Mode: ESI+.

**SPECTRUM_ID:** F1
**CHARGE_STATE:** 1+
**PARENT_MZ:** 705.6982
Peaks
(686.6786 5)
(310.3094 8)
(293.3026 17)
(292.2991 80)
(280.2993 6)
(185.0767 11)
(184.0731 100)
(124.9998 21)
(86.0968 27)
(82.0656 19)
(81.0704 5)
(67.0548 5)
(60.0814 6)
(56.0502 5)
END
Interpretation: Small ions: 86.0968 C5H12N+, 82.0656 C5H8N+, 67.0548 C5H7+, 60.0814 C3H10N+. No formula scored well. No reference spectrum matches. It comes off at 4.9 min.

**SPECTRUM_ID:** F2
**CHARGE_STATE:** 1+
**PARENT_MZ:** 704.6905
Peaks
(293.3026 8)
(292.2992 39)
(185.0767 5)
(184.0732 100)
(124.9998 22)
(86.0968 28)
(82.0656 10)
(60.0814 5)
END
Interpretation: Small ions: 86.0968 C5H12N+, 82.0656 C5H8N+, 60.0814 C3H10N+. No formula scored well. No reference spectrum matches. It comes off at 4.9 min.

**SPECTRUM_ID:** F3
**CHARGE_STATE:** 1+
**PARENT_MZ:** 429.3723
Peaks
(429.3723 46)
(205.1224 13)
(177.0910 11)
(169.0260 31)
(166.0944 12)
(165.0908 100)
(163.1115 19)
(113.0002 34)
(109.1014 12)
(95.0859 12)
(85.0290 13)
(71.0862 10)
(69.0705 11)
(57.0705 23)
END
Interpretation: Ion formula probably C29H49O2+. Class: Prenol lipids. (p = 0.56). It comes off at 5.0 min.
Structure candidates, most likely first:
  28% Cc1c(C)c2c(c(C)c1O)C=CC(C)(CCCC(C)CCCC(C)CCCC(C)C)O2 as [M+H]+
  6% Tocopherylquinone, CC1=C(C)C(=O)C(CCC(C)(O)CCCC(C)CCCC(C)CCCC(C)C)=C(C)C1=O as [M+H-H2O]+
  4% Cc1c(C)c2c(c(C)c1O)CCC(C)(CCCC(C)CCCC(C)CCCC(C)(C)O)O2 as [M+H-H2O]+
  62% none of these
Assigned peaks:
  57.0705 C4H9+
  69.0705 C5H9+
  71.0862 C5H11+
  85.0290 C4H5O2+
  95.0859 C7H11+
  109.1014 C8H13+
  163.1115 C11H15O+
  165.0908 C10H13O2+
  177.0910 C11H13O2+
  205.1224 C13H17O2+
  429.3723 C29H49O2+ (precursor)

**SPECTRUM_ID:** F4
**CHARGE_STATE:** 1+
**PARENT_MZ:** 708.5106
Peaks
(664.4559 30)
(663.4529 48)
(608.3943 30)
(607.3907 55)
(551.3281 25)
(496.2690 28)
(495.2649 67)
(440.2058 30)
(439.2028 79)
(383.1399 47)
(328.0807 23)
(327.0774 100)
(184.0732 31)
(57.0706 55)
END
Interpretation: Neutral losses: C2H7N to 663.4529. Small ions: 57.0706 C4H9+. No formula scored well. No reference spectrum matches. It comes off at 5.3 min.

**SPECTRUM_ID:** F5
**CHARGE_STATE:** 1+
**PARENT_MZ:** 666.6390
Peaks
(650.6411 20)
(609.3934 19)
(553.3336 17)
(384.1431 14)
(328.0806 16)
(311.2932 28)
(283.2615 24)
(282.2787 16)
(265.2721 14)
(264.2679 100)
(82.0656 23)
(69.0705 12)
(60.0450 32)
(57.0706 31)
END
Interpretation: Probably Cer 42:1;O3, C42H83NO4, as [M+H]+. (p = 0.72). It comes off at 5.3 min.
Assigned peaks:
  57.0706 C4H9+
  60.0450 C2H6NO+
  69.0705 C5H9+
  82.0656 C5H8N+
  264.2679 C18H34N+
  282.2787 C18H36NO+

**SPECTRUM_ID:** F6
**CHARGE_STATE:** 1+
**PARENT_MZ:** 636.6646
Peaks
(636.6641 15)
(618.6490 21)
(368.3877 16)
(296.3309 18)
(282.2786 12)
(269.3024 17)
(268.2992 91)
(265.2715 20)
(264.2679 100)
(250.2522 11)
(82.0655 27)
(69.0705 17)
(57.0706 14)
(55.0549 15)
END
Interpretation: Formula candidates: C42H86NO2+ (score 0.77, explains 74%). Under C42H86NO2+: peaks explained: 368.3877 C24H50NO+, 296.3309 C20H42N+, 282.2786 C18H36NO+, 268.2992 C18H38N+, 264.2679 C18H34N+, 82.0655 C5H8N+, 69.0705 C5H9+, 57.0706 C4H9+, 55.0549 C4H7+. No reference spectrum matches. It comes off at 5.4 min.

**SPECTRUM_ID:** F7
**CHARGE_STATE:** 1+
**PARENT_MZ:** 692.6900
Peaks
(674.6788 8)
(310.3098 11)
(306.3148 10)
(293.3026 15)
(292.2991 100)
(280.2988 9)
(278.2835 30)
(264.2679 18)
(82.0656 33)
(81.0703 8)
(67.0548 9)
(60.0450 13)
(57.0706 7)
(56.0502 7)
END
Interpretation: Tentatively the lipid Cer 45:1;O2 (C45H89NO3, [M+H]+). (p = 0.55). It comes off at 5.4 min.
Assigned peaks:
  56.0502 C3H6N+
  57.0706 C4H9+
  60.0450 C2H6NO+
  67.0548 C5H7+
  81.0703 C6H9+
  82.0656 C5H8N+
  264.2679 C18H34N+
  278.2835 C19H36N+
  292.2991 C20H38N+
  306.3148 C21H40N+
  310.3098 C20H40NO+

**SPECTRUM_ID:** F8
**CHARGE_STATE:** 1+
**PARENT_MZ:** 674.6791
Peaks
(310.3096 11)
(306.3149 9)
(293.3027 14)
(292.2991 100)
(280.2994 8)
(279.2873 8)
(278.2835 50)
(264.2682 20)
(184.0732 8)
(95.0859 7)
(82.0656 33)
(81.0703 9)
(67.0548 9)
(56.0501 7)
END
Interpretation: Ion formula probably C45H88NO2+. Class: Sphingolipids. (p = 0.75). It comes off at 5.4 min.
Assigned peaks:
  56.0501 C3H6N+
  67.0548 C5H7+
  81.0703 C6H9+
  82.0656 C5H8N+
  95.0859 C7H11+
  264.2682 C18H34N+
  278.2835 C19H36N+
  280.2994 C19H38N+
  292.2991 C20H38N+
  306.3149 C21H40N+

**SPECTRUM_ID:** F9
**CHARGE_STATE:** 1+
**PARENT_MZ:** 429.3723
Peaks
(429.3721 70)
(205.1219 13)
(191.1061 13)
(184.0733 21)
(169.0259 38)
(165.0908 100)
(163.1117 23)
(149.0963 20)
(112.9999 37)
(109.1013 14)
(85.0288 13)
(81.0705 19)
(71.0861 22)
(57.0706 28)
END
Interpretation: Composition C29H49O2+; not identified further. Class: Prenol lipids. This scan alone may not settle the call. (p = 0.96). It comes off at 5.5 min.
Structure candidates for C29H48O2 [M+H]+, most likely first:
  23% Cc1c(C)c2c(c(C)c1O)CCC(C)(C=CCC(C)CCCC(C)CCCC(C)C)O2
  77% none of these
Assigned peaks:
  57.0706 C4H9+
  71.0861 C5H11+
  81.0705 C6H9+
  85.0288 C4H5O2+
  109.1013 C8H13+
  149.0963 C10H13O+
  163.1117 C11H15O+
  165.0908 C10H13O2+
  191.1061 C12H15O2+
  205.1219 C13H17O2+
  429.3721 C29H49O2+ (precursor)

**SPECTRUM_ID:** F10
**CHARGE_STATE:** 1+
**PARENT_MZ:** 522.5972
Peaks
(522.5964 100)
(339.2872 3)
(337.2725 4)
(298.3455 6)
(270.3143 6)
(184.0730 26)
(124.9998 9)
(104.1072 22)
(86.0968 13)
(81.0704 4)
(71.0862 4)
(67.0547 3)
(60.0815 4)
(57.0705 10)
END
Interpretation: Small ions: 104.1072 C5H14NO+, 86.0968 C5H12N+, 81.0704 C6H9+, 71.0862 C5H11+, 67.0547 C5H7+, 60.0815 C3H10N+, 57.0705 C4H9+. No formula scored well. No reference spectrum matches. It comes off at 5.6 min.

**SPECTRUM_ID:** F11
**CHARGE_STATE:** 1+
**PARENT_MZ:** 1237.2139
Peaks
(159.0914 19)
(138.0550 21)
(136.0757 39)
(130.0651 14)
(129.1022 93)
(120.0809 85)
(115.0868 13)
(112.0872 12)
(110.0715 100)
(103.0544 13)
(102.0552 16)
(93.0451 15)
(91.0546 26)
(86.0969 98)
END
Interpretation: Small ions: 159.0914 C10H11N2+, 130.0651 C9H8N+, 120.0809 C8H10N+, 115.0868 C5H11N2O+, 112.0872 C5H10N3+, 110.0715 C5H8N3+, 103.0544 C8H7+, 102.0552 C4H8NO2+, 93.0451 C5H5N2+, 91.0546 C7H7+, 86.0969 C5H12N+. No formula scored well. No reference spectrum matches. It comes off at 5.8 min.

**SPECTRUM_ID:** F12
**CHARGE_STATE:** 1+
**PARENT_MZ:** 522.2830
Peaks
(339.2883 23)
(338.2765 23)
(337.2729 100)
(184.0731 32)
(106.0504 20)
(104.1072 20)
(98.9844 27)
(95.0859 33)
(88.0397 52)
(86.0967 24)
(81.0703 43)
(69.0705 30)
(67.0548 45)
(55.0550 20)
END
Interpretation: Tentatively the lipid LPS 18:2 (C24H44NO9P, [M+H]+). (p = 0.69). It comes off at 5.9 min.
Assigned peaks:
  55.0550 C4H7+
  67.0548 C5H7+
  69.0705 C5H9+
  81.0703 C6H9+
  86.0967 C5H12N+
  88.0397 C3H6NO2+
  95.0859 C7H11+
  98.9844 H4O4P+
  104.1072 C5H14NO+
  106.0504 C3H8NO3+
  184.0731 C5H15NO4P+
  337.2729 C21H37O3+

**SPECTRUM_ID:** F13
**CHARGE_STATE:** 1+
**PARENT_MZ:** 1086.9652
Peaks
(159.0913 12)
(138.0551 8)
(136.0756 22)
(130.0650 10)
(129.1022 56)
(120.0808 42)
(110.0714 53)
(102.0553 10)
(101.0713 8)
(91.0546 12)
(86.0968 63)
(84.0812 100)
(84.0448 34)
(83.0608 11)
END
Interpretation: Small ions: 159.0913 C10H11N2+, 138.0551 C7H8NO2+, 130.0650 C9H8N+, 120.0808 C8H10N+, 110.0714 C5H8N3+, 102.0553 C4H8NO2+, 101.0713 C4H9N2O+, 91.0546 C7H7+, 86.0968 C5H12N+, 84.0812 C5H10N+, 84.0448 C4H6NO+, 83.0608 C4H7N2+. No formula scored well. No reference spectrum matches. It comes off at 5.9 min.

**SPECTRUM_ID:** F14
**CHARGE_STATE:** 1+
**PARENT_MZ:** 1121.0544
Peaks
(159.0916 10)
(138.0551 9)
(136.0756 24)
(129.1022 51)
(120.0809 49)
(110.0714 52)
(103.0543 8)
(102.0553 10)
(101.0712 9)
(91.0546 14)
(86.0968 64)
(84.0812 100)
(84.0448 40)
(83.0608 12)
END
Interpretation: Small ions: 159.0916 C10H11N2+, 138.0551 C7H8NO2+, 120.0809 C8H10N+, 110.0714 C5H8N3+, 103.0543 C8H7+, 102.0553 C4H8NO2+, 101.0712 C4H9N2O+, 91.0546 C7H7+, 86.0968 C5H12N+, 84.0812 C5H10N+, 84.0448 C4H6NO+, 83.0608 C4H7N2+. No formula scored well. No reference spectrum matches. It comes off at 5.9 min.

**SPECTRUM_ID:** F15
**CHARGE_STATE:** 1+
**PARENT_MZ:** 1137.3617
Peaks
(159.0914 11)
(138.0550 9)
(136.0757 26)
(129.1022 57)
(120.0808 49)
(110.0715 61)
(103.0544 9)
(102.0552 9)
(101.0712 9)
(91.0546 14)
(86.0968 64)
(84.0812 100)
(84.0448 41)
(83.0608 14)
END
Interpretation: Small ions: 159.0914 C10H11N2+, 120.0808 C8H10N+, 110.0715 C5H8N3+, 103.0544 C8H7+, 102.0552 C4H8NO2+, 101.0712 C4H9N2O+, 91.0546 C7H7+, 86.0968 C5H12N+, 84.0812 C5H10N+, 84.0448 C4H6NO+, 83.0608 C4H7N2+. No formula scored well. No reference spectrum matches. It comes off at 5.9 min.

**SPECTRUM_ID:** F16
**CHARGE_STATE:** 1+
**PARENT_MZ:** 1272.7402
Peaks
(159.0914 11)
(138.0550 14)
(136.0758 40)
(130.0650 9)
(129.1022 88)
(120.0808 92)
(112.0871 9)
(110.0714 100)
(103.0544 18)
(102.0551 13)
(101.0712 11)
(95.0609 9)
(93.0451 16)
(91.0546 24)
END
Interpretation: Small ions: 159.0914 C10H11N2+, 130.0650 C9H8N+, 120.0808 C8H10N+, 112.0871 C5H10N3+, 110.0714 C5H8N3+, 103.0544 C8H7+, 102.0551 C4H8NO2+, 101.0712 C4H9N2O+, 95.0609 C5H7N2+, 93.0451 C5H5N2+, 91.0546 C7H7+. No formula scored well. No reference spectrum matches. It comes off at 5.9 min.

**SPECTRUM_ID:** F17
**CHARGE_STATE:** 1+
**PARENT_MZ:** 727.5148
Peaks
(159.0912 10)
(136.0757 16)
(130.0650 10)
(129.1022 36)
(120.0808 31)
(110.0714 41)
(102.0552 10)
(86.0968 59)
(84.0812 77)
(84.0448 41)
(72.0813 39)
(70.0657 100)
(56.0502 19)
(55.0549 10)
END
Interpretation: Small ions: 159.0912 C10H11N2+, 130.0650 C9H8N+, 120.0808 C8H10N+, 110.0714 C5H8N3+, 102.0552 C4H8NO2+, 86.0968 C5H12N+, 84.0812 C5H10N+, 84.0448 C4H6NO+, 72.0813 C4H10N+, 70.0657 C4H8N+, 56.0502 C3H6N+, 55.0549 C4H7+. No formula scored well. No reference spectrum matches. It comes off at 5.9 min.

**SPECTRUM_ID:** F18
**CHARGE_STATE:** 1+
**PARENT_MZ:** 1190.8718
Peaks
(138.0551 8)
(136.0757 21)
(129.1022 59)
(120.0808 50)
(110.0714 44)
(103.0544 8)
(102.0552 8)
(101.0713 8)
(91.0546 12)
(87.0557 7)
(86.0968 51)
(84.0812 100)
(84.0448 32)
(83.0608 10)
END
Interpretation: Small ions: 138.0551 C7H8NO2+, 120.0808 C8H10N+, 110.0714 C5H8N3+, 103.0544 C8H7+, 102.0552 C4H8NO2+, 101.0713 C4H9N2O+, 91.0546 C7H7+, 87.0557 C3H7N2O+, 86.0968 C5H12N+, 84.0812 C5H10N+, 84.0448 C4H6NO+, 83.0608 C4H7N2+. No formula scored well. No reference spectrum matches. It comes off at 5.9 min.

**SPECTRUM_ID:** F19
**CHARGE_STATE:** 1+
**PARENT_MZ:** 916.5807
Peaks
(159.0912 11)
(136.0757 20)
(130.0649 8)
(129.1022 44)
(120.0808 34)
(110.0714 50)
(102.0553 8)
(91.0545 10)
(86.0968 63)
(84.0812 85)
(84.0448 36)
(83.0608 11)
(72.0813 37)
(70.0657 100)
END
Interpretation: Small ions: 159.0912 C10H11N2+, 130.0649 C9H8N+, 120.0808 C8H10N+, 110.0714 C5H8N3+, 102.0553 C4H8NO2+, 91.0545 C7H7+, 86.0968 C5H12N+, 84.0812 C5H10N+, 84.0448 C4H6NO+, 83.0608 C4H7N2+, 72.0813 C4H10N+, 70.0657 C4H8N+. No formula scored well. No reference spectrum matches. It comes off at 5.9 min.

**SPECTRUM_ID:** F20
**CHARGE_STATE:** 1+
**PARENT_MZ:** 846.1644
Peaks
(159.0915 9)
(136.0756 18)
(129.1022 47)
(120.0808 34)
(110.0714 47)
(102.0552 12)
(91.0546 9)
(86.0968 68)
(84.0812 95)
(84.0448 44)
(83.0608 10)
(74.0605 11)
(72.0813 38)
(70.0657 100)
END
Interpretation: Small ions: 159.0915 C10H11N2+, 120.0808 C8H10N+, 110.0714 C5H8N3+, 102.0552 C4H8NO2+, 91.0546 C7H7+, 86.0968 C5H12N+, 84.0812 C5H10N+, 84.0448 C4H6NO+, 83.0608 C4H7N2+, 74.0605 C3H8NO+, 72.0813 C4H10N+, 70.0657 C4H8N+. No formula scored well. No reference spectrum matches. It comes off at 5.9 min.

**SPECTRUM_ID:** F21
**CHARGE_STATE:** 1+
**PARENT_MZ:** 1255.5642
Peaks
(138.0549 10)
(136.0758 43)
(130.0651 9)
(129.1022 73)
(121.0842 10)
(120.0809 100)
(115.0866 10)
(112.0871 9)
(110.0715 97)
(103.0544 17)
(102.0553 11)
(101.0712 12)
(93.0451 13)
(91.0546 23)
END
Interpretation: Small ions: 136.0758 C8H10NO+, 130.0651 C9H8N+, 120.0809 C8H10N+, 115.0866 C5H11N2O+, 112.0871 C5H10N3+, 110.0715 C5H8N3+, 103.0544 C8H7+, 102.0553 C4H8NO2+, 101.0712 C4H9N2O+, 93.0451 C5H5N2+, 91.0546 C7H7+. No formula scored well. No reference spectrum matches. It comes off at 5.9 min.

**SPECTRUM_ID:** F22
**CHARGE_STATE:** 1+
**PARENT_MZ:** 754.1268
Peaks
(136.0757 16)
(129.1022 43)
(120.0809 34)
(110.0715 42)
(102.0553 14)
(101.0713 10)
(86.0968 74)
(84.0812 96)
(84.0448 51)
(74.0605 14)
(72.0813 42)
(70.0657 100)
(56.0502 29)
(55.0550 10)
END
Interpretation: Small ions: 120.0809 C8H10N+, 110.0715 C5H8N3+, 102.0553 C4H8NO2+, 101.0713 C4H9N2O+, 86.0968 C5H12N+, 84.0812 C5H10N+, 84.0448 C4H6NO+, 74.0605 C3H8NO+, 72.0813 C4H10N+, 70.0657 C4H8N+, 56.0502 C3H6N+, 55.0550 C4H7+. No formula scored well. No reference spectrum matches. It comes off at 6.0 min.

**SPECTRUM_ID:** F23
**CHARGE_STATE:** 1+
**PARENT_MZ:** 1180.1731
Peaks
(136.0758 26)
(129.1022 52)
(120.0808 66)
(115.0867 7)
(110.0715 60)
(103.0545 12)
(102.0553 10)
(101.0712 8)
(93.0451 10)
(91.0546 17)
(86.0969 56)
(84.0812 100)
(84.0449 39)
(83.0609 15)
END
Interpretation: Small ions: 120.0808 C8H10N+, 115.0867 C5H11N2O+, 110.0715 C5H8N3+, 103.0545 C8H7+, 102.0553 C4H8NO2+, 101.0712 C4H9N2O+, 93.0451 C5H5N2+, 91.0546 C7H7+, 86.0969 C5H12N+, 84.0812 C5H10N+, 84.0449 C4H6NO+, 83.0609 C4H7N2+. No formula scored well. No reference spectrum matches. It comes off at 6.0 min.

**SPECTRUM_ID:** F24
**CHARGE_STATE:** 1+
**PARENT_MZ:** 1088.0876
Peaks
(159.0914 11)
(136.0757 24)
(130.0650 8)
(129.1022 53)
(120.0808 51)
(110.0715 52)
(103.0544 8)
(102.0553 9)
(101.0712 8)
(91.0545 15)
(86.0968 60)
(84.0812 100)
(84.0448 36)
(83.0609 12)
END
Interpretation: Small ions: 159.0914 C10H11N2+, 130.0650 C9H8N+, 120.0808 C8H10N+, 110.0715 C5H8N3+, 103.0544 C8H7+, 102.0553 C4H8NO2+, 101.0712 C4H9N2O+, 91.0545 C7H7+, 86.0968 C5H12N+, 84.0812 C5H10N+, 84.0448 C4H6NO+, 83.0609 C4H7N2+. No formula scored well. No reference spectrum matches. It comes off at 6.0 min.

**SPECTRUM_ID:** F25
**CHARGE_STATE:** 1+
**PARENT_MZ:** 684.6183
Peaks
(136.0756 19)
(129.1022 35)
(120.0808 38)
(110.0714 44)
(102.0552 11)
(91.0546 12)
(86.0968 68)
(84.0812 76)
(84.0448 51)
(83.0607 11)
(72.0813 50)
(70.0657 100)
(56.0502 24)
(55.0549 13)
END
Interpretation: Small ions: 120.0808 C8H10N+, 110.0714 C5H8N3+, 102.0552 C4H8NO2+, 91.0546 C7H7+, 86.0968 C5H12N+, 84.0812 C5H10N+, 84.0448 C4H6NO+, 83.0607 C4H7N2+, 72.0813 C4H10N+, 70.0657 C4H8N+, 56.0502 C3H6N+, 55.0549 C4H7+. No formula scored well. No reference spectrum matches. It comes off at 6.0 min.

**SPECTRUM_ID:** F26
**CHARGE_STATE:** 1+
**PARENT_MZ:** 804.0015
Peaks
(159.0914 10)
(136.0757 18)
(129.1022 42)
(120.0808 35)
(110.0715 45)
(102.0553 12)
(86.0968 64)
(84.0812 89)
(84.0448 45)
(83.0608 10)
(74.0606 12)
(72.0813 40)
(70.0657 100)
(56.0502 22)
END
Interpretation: Small ions: 159.0914 C10H11N2+, 120.0808 C8H10N+, 110.0715 C5H8N3+, 102.0553 C4H8NO2+, 86.0968 C5H12N+, 84.0812 C5H10N+, 84.0448 C4H6NO+, 83.0608 C4H7N2+, 74.0606 C3H8NO+, 72.0813 C4H10N+, 70.0657 C4H8N+, 56.0502 C3H6N+. No formula scored well. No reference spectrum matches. It comes off at 6.0 min.

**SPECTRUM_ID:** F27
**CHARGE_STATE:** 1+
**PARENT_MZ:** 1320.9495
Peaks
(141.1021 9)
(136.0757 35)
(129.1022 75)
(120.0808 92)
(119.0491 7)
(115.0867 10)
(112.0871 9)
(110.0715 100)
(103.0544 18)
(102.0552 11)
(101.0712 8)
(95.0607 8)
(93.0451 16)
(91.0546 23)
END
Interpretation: Small ions: 120.0808 C8H10N+, 115.0867 C5H11N2O+, 112.0871 C5H10N3+, 110.0715 C5H8N3+, 103.0544 C8H7+, 102.0552 C4H8NO2+, 101.0712 C4H9N2O+, 95.0607 C5H7N2+, 93.0451 C5H5N2+, 91.0546 C7H7+. No formula scored well. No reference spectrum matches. It comes off at 6.0 min.

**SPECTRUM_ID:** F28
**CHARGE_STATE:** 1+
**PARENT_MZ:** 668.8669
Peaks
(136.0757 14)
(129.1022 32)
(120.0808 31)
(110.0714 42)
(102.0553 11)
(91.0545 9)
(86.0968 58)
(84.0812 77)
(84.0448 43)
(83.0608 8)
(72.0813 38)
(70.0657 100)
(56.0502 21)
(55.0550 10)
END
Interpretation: Small ions: 120.0808 C8H10N+, 110.0714 C5H8N3+, 102.0553 C4H8NO2+, 91.0545 C7H7+, 86.0968 C5H12N+, 84.0812 C5H10N+, 84.0448 C4H6NO+, 83.0608 C4H7N2+, 72.0813 C4H10N+, 70.0657 C4H8N+, 56.0502 C3H6N+, 55.0550 C4H7+. No formula scored well. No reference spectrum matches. It comes off at 6.1 min.

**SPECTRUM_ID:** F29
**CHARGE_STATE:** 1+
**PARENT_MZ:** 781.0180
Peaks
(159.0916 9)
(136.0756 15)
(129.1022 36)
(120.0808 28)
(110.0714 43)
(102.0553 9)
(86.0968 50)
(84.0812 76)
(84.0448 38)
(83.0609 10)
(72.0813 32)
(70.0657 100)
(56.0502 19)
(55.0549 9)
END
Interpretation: Small ions: 159.0916 C10H11N2+, 120.0808 C8H10N+, 110.0714 C5H8N3+, 102.0553 C4H8NO2+, 86.0968 C5H12N+, 84.0812 C5H10N+, 84.0448 C4H6NO+, 83.0609 C4H7N2+, 72.0813 C4H10N+, 70.0657 C4H8N+, 56.0502 C3H6N+, 55.0549 C4H7+. No formula scored well. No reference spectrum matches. It comes off at 6.1 min.

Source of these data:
Organism or sample type: Mus musculus
MS platform: Q Exactive Plus
This injection: method: C8 column, positive mode, Q Exactive Plus; strain: C3H/HeJ; material: oesophagus; health: acute Chagas disease; time: 17 days after infection; treatment: infected, carnitine
Dataset: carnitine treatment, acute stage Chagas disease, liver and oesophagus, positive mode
